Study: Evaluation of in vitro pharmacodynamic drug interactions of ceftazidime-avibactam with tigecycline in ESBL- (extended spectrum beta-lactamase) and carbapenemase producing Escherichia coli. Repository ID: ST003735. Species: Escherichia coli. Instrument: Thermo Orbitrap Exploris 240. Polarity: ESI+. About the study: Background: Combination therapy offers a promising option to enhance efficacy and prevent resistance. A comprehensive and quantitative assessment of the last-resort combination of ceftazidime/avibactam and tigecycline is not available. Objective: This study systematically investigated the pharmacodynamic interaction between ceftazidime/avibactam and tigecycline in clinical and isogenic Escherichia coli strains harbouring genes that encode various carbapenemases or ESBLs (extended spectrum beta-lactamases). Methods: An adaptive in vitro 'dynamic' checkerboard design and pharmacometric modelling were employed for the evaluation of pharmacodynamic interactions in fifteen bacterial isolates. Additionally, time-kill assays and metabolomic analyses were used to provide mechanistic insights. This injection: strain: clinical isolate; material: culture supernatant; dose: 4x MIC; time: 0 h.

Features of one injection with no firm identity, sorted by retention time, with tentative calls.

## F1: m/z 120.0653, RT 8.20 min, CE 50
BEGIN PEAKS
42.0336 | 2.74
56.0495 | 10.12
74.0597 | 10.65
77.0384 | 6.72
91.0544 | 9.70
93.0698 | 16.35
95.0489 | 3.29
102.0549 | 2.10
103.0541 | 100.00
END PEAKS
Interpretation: Ion formula C4H10NO3+; adduct and structure open. The spectrum may be mixed.

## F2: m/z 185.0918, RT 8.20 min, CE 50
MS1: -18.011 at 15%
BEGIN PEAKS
65.0105 | 42.29
70.0651 | 44.97 C4H8N+ loss of C4H5NO3
72.0809 | 100.00 C4H10N+ loss of C4H3NO3
84.0809 | 39.50 C5H10N+ loss of C3H3NO3
86.0963 | 64.01 C5H12N+ loss of C3HNO3
92.9729 | 45.04
111.0730 | 44.68
END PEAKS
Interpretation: Best ion formula, uncertain: C8H13N2O3+. Confidence 0.86.

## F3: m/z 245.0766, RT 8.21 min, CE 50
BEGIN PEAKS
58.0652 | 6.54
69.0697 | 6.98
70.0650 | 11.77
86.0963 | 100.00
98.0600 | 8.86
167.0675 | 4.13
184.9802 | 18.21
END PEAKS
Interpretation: Ion formula C9H13N2O6+; adduct and structure open. This scan alone may not settle the call.

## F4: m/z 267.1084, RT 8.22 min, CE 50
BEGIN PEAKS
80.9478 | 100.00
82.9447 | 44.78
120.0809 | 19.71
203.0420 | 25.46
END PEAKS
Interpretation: Ion formula C11H15N4O4+; adduct and structure open. This scan alone may not settle the call. Some main peaks are unassigned, so the spectrum may be mixed.

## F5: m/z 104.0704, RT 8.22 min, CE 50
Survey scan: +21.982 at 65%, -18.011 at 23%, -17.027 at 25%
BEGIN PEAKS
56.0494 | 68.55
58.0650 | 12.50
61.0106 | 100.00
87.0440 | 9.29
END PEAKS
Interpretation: Ion C4H10NO2+, likely [M+H]+ of C4H9NO2; structure open. Some main peaks are unassigned, so the spectrum may be mixed.

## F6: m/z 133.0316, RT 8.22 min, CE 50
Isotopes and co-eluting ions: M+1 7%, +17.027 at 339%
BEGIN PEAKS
44.9793 | 39.04 CHS+ loss of C4H8O2
58.9948 | 14.90 C2H3S+ loss of C3H6O2
61.0106 | 100.00 C2H5S+ loss of C3H4O2
87.0260 | 74.56 C4H7S+ loss of CH2O2
87.1000 | 18.09
127.8361 | 9.61
133.0316 | 28.20 precursor
END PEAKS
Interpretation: Ion C5H9O2S+, likely [M+H]+ of C5H8O2S; structure open. Confidence 0.71.
Chance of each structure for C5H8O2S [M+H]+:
  3-methylsulfanyloxolan-2-one, CSC1CCOC1=O (0.19)
  not listed (0.81)

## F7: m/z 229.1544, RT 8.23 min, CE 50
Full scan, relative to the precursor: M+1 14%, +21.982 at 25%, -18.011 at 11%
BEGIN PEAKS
70.0650 | 100.00 C4H8N+ loss of C7H13NO3
90.9765 | 3.04
END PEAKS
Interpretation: Tentatively Pro-ile, CCC(C)C(NC(=O)C1CCCN1)C(=O)O or a related isomer (C11H20N2O3, [M+H]+). Class: Carboxylic acids and derivatives. Confidence 0.56.
Chance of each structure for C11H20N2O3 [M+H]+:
  Pro-ile, CCC(C)C(NC(=O)C1CCCN1)C(=O)O (0.42)
  not listed (0.58)

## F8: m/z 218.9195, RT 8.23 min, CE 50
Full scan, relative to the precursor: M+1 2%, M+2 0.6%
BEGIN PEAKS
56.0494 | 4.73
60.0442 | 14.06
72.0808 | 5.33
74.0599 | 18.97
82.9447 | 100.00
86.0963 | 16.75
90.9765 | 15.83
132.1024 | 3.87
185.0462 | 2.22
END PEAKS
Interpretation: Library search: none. No formula scored well.

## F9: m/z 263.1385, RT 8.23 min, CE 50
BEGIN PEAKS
62.9817 | 51.12
70.0650 | 100.00 C4H8N+ loss of C10H11NO3
95.0978 | 5.21
162.0501 | 9.92
215.0775 | 6.87
233.0865 | 32.32
END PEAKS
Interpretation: Likely Prolylyphenylalanine, O=C(O)C(Cc1ccccc1)NC(=O)C1CCCN1 or a close isomer (C14H18N2O3, [M+H]+). Class: Carboxylic acids and derivatives. Confidence 0.75. The spectrum may be mixed.
Chance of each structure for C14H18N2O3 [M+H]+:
  Prolylyphenylalanine, O=C(O)C(Cc1ccccc1)NC(=O)C1CCCN1 (0.75)
  not listed (0.25)

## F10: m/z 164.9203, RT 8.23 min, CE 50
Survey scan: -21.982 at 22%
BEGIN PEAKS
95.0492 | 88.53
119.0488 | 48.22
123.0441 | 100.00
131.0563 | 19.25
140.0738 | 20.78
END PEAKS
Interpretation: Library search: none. No formula scored well.

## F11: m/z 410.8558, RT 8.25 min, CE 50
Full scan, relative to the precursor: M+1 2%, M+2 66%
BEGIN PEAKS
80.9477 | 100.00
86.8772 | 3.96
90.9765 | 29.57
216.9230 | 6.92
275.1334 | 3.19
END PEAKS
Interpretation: Reads as inorganic or metal-containing ion. Confidence 0.80.

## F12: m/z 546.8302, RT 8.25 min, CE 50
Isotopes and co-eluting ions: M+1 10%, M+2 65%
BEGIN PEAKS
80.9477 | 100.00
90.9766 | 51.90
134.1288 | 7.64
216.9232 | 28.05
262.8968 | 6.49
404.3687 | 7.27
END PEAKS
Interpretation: Reads as inorganic or metal-containing ion. Confidence 0.80.

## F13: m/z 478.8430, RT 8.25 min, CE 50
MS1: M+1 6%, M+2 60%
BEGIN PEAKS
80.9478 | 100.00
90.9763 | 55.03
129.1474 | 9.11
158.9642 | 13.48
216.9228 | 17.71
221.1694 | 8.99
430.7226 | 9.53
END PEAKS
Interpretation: Reads as inorganic or metal-containing ion. Confidence 0.80.

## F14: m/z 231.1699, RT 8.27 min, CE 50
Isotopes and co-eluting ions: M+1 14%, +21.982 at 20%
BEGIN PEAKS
55.0542 | 15.70 C4H7+ loss of C7H16N2O3
69.0698 | 9.19 C5H9+ loss of C6H14N2O3
72.0807 | 100.00 C4H10N+ loss of C7H13NO3
86.0963 | 89.94 C5H12N+ loss of C6H11NO3
110.8658 | 7.48
END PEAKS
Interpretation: Tentatively ValylIsoleucine, CCC(C)C(NC(=O)C(N)C(C)C)C(=O)O or a related isomer (C11H22N2O3, [M+H]+). Class: Carboxylic acids and derivatives. Confidence 0.55.

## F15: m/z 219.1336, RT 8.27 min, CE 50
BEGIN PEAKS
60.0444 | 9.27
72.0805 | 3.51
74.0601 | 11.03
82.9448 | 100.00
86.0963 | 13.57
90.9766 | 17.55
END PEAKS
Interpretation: Ion C9H19N2O4+, likely [M+H]+ of C9H18N2O4; structure open. Some main peaks are unassigned, so the spectrum may be mixed. The spectrum may be mixed.

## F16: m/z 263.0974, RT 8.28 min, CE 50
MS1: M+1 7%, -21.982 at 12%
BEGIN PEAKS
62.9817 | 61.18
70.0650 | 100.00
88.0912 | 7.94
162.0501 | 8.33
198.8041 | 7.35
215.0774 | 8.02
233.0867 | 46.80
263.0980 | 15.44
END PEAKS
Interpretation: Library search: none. No formula scored well. Losses from the precursor: CH2O to 233.0867. By mass alone: 70.0650 C4H8N+. Possible markers: 70.0650 (proline immonium).

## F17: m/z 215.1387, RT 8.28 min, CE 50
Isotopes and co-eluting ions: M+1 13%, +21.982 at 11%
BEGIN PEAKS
70.0650 | 100.00 C4H8N+ loss of C6H11NO3
72.0809 | 3.33
116.0711 | 2.55
119.1139 | 2.53
215.1384 | 3.35 precursor
END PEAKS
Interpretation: Likely H-Pro-Val-OH, CC(C)C(NC(=O)C1CCCN1)C(=O)O or a close isomer (C10H18N2O3, [M+H]+). Class: Carboxylic acids and derivatives. Confidence 0.78.
Chance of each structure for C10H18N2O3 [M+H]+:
  H-Pro-Val-OH, CC(C)C(NC(=O)C1CCCN1)C(=O)O (0.78)
  not listed (0.22)

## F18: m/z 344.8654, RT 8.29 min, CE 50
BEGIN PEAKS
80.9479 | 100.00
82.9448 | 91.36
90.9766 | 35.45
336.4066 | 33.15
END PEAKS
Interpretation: Reads as inorganic or metal-containing ion. Confidence 0.80.

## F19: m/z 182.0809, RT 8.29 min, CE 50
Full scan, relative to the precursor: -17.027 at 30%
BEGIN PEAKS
90.9774 | 50.68
91.0541 | 71.97 C7H7+ loss of C2H5NO3
123.0434 | 100.00 C7H7O2+ loss of C2H5NO
136.0759 | 80.03 C8H10NO+ loss of CH2O2
END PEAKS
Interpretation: Tentatively Tyrosine, NC(Cc1ccc(O)cc1)C(=O)O or a related isomer (C9H11NO3, [M+H]+). Confidence 0.53.
Chance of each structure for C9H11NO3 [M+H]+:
  Tyrosine, NC(Cc1ccc(O)cc1)C(=O)O (0.37)
  3-Hydroxyphenylalanine, NC(Cc1cccc(O)c1)C(=O)O (0.08)
  o-Tyrosine, NC(Cc1ccccc1O)C(=O)O (0.03)
  not listed (0.52)

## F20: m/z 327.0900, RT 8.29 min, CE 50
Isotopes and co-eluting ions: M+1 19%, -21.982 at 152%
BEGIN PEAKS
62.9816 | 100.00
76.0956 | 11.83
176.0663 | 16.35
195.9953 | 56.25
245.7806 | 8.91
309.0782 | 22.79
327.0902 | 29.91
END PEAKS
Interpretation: Best ion formula, uncertain: C12H21N2NaO3PS+. Another ion of the same compound would help confirm this.

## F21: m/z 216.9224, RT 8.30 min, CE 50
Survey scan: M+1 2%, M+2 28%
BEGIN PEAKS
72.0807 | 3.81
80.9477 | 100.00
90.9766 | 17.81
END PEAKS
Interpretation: Likely salt cluster ion: C2O2ClF3Na3+. Confidence 0.97.

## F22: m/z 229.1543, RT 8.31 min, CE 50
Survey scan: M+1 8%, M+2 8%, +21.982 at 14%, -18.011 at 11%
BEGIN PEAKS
70.0650 | 100.00 C4H8N+ loss of C7H13NO3
90.9768 | 4.01
92.9806 | 2.09
END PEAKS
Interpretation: Ion C11H21N2O3+, likely [M+H]+ of C11H20N2O3; structure open. Class: Carboxylic acids and derivatives. Confidence 0.80.
Chance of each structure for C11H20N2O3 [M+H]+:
  Pro-ile, CCC(C)C(NC(=O)C1CCCN1)C(=O)O (0.10)
  not listed (0.90)

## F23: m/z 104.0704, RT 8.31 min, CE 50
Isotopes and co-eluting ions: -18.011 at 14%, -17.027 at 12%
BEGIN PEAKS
51.9096 | 7.21
56.0495 | 100.00 C3H6N+ loss of CH4O2
58.0652 | 10.91 C3H8N+ loss of CH2O2
61.0105 | 79.74
104.0711 | 9.84 precursor
END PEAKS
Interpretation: Ion C4H10NO2+, likely [M+H]+ of C4H9NO2; structure open. Confidence 0.85.
Chance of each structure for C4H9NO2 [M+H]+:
  (3-aminooxetan-3-yl)methanol, NC1(CO)COC1 (0.11)
  not listed (0.89)

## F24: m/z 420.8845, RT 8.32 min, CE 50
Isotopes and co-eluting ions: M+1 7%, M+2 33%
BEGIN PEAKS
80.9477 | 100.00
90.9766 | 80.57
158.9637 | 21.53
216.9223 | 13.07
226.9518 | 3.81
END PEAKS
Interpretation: Reads as inorganic or metal-containing ion. Confidence 0.80.

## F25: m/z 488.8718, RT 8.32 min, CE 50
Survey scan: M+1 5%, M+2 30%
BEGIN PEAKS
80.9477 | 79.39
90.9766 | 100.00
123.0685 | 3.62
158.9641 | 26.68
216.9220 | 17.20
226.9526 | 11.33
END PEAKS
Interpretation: Reads as inorganic or metal-containing ion. Confidence 0.80.
